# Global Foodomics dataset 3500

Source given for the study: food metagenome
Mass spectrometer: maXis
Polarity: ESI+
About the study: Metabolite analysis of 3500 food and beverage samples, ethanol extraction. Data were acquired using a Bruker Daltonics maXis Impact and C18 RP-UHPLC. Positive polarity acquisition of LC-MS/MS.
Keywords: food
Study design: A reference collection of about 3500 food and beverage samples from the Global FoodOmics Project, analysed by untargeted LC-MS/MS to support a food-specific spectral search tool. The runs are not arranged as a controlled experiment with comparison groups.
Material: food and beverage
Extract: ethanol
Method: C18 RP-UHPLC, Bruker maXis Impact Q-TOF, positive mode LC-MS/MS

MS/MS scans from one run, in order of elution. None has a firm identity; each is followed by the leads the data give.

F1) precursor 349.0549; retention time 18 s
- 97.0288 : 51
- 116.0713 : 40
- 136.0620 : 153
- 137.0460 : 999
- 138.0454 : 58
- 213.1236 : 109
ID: Likely Inosine-5'-monophosphate, O=c1nc[nH]c2c1ncn2C1OC(COP(=O)(O)O)C(O)C1O (C10H13N4O8P, [M+H]+). Class: Purine nucleotides. Confidence 0.84.
Annotated peaks: 97.0288 C5H5O2+; 116.0713 C5H10NO2+; 137.0460 C5H5N4O+ from *n1cnc2c(=O)nc[nH]c21
Possible structures for C10H13N4O8P [M+H]+ (probability): Inosine-5'-monophosphate, O=c1nc[nH]c2c1ncn2C1OC(COP(=O)(O)O)C(O)C1O 0.84; other 0.16

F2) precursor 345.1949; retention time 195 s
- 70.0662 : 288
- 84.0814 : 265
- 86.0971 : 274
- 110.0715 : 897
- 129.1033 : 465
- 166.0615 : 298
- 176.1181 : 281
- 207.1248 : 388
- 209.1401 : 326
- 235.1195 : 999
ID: Fragments with one fitting formula: 110.0715 C5H8N3+, 86.0971 C5H12N+, 84.0814 C5H10N+. Often a marker: 110.0715 (histidine immonium), 86.0971 (leucine or isoleucine immonium), 84.0814 (lysine or pipecolate immonium); isomers are possible.

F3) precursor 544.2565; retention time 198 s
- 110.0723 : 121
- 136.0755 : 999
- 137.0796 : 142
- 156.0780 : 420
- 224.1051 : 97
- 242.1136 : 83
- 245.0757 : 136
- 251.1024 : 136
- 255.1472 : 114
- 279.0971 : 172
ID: No annotation.

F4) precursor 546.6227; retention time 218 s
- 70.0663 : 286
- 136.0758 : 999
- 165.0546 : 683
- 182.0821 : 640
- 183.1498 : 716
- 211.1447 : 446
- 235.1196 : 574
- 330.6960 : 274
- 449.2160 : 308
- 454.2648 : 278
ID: Fragments with one fitting formula: 136.0758 C8H10NO+. Often a marker: 136.0758 (tyrosine immonium); isomers are possible.

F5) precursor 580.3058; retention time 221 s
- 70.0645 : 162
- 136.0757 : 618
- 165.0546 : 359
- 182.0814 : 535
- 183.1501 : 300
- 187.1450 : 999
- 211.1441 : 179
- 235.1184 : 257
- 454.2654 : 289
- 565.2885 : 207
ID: Fragments with one fitting formula: 136.0757 C8H10NO+. Often a marker: 136.0757 (tyrosine immonium); isomers are possible.

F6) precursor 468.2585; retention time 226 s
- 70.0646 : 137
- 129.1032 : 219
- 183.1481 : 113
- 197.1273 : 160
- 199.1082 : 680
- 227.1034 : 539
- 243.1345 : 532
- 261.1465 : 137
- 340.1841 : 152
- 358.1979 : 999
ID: Fragments with one fitting formula: 129.1032 C6H13N2O+.

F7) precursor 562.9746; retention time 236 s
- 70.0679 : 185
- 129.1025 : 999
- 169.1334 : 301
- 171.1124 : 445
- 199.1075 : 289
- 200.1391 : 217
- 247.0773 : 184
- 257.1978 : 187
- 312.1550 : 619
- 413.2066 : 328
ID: Fragments with one fitting formula: 129.1025 C6H13N2O+.

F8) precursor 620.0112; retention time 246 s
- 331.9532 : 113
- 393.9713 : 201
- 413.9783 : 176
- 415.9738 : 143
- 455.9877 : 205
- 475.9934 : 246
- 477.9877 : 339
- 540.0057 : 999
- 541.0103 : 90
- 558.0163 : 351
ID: Likely inorganic or metal-containing ion. Confidence 0.80.

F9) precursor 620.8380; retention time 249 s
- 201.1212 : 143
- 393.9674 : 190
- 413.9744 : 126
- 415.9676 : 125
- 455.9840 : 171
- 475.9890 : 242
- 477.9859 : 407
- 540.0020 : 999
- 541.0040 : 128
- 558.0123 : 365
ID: Likely inorganic or metal-containing ion. Confidence 0.80.
